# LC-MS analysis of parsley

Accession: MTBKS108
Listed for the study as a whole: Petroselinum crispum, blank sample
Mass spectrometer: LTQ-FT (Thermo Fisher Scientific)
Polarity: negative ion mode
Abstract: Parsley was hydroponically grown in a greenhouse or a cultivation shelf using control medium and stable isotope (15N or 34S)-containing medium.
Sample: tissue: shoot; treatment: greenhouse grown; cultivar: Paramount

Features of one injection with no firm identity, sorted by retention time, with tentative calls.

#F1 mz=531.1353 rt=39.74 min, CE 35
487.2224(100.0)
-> Tentative composition C22H27O15-. A better scan would help confirm this. Some main peaks are unassigned, so the spectrum may be mixed.

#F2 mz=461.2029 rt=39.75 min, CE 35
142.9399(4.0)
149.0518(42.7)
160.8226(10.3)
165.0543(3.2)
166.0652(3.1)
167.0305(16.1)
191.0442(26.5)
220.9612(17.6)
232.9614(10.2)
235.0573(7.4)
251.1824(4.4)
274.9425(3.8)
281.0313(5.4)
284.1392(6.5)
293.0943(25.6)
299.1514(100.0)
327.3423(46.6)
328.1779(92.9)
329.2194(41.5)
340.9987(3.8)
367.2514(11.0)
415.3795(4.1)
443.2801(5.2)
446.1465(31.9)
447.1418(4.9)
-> Tentative composition C21H33O11-. A better scan would help confirm this. Some main peaks are unassigned, so the spectrum may be mixed.

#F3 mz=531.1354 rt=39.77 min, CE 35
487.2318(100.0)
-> Tentative composition C22H27O15-. A better scan would help confirm this. Some main peaks are unassigned, so the spectrum may be mixed.

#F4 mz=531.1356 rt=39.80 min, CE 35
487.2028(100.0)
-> Tentative composition C22H27O15-. A better scan would help confirm this. Some main peaks are unassigned, so the spectrum may be mixed.

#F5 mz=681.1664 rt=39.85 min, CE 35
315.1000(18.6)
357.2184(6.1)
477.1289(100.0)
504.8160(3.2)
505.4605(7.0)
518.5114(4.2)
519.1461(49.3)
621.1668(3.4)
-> Tentative composition C30H33O18-. A better scan would help confirm this.

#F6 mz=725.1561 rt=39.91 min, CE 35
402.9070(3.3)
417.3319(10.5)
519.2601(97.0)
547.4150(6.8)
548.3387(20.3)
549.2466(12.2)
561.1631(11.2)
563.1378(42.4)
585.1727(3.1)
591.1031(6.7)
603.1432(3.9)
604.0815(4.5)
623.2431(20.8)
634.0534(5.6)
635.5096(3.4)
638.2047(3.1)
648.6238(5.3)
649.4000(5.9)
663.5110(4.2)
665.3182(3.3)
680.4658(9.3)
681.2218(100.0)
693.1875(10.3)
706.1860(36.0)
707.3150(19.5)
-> Tentative composition C31H33O20-. A better scan would help confirm this. Some main peaks are unassigned, so the spectrum may be mixed.

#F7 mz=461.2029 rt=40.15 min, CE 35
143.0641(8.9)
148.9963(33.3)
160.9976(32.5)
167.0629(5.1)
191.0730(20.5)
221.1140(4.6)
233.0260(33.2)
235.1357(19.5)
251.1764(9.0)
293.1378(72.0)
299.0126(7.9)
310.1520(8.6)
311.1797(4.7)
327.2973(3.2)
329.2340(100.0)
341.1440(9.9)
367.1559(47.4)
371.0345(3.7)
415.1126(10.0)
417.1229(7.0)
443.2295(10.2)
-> Tentative composition C21H33O11-. A better scan would help confirm this.

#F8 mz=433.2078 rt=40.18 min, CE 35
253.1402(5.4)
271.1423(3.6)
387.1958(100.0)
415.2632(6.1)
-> Tentative composition C20H33O10-.

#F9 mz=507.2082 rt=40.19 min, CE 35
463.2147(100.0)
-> Tentative composition C22H35O13-. Another ion of the same compound would help confirm this.

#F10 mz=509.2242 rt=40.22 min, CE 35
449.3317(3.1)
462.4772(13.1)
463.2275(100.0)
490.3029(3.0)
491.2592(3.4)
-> Tentative composition C22H37O13-. Another ion of the same compound would help confirm this. Some main peaks are unassigned, so the spectrum may be mixed.

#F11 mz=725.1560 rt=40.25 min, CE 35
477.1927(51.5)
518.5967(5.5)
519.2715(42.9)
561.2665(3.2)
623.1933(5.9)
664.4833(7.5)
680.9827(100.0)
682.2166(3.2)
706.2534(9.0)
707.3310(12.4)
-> Tentative composition C31H33O20-. Some main peaks are unassigned, so the spectrum may be mixed.

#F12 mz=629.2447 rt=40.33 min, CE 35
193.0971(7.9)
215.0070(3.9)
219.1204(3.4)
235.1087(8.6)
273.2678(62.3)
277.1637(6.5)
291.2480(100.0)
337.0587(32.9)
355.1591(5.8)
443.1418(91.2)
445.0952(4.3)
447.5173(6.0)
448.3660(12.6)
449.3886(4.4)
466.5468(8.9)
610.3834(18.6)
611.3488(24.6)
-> Tentative composition C29H41O15-. A better scan would help confirm this. Some main peaks are unassigned, so the spectrum may be mixed.

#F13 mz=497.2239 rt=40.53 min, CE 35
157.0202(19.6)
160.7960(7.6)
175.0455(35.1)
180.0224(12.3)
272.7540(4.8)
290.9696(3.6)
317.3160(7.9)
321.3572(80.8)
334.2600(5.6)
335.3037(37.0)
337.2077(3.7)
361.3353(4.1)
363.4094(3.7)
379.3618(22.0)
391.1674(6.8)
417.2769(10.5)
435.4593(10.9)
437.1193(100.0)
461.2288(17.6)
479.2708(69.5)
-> Tentative composition C21H37O13-. A better scan would help confirm this. Some main peaks are unassigned, so the spectrum may be mixed.

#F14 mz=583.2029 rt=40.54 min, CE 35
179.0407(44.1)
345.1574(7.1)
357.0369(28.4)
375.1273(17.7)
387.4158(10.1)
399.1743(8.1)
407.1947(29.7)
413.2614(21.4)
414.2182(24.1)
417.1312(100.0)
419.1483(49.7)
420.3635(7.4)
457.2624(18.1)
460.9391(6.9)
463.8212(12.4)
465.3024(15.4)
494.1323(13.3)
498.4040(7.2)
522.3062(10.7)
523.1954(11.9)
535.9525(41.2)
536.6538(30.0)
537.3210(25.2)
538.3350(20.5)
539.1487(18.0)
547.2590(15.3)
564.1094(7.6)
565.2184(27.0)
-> Tentative composition C27H35O14-. A better scan would help confirm this. Some main peaks are unassigned, so the spectrum may be mixed.

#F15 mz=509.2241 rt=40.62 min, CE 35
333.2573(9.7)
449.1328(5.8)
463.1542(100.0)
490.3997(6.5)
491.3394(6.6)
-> Tentative composition C22H37O13-. Some main peaks are unassigned, so the spectrum may be mixed.

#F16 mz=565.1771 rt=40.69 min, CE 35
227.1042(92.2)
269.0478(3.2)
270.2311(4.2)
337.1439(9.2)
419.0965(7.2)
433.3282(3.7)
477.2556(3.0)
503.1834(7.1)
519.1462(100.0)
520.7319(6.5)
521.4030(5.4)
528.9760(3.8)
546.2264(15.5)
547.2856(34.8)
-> Tentative composition C23H33O16-. A better scan would help confirm this. Some main peaks are unassigned, so the spectrum may be mixed.

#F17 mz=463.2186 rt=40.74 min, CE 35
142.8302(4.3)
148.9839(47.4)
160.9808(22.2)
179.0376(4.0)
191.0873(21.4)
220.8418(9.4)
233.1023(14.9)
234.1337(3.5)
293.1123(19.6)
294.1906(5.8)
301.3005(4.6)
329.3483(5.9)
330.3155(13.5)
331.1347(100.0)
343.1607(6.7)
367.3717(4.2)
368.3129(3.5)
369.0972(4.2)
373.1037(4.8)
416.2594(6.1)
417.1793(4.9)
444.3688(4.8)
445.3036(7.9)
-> Tentative composition C21H35O11-. A better scan would help confirm this. Some main peaks are unassigned, so the spectrum may be mixed.

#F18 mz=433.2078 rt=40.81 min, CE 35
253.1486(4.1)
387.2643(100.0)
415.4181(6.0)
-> Composition C20H33O10-; not identified further. A better scan would help confirm this. Some main peaks are unassigned, so the spectrum may be mixed.

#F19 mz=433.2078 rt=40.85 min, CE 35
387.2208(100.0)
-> Composition C20H33O10-; not identified further. A better scan would help confirm this. Some main peaks are unassigned, so the spectrum may be mixed.
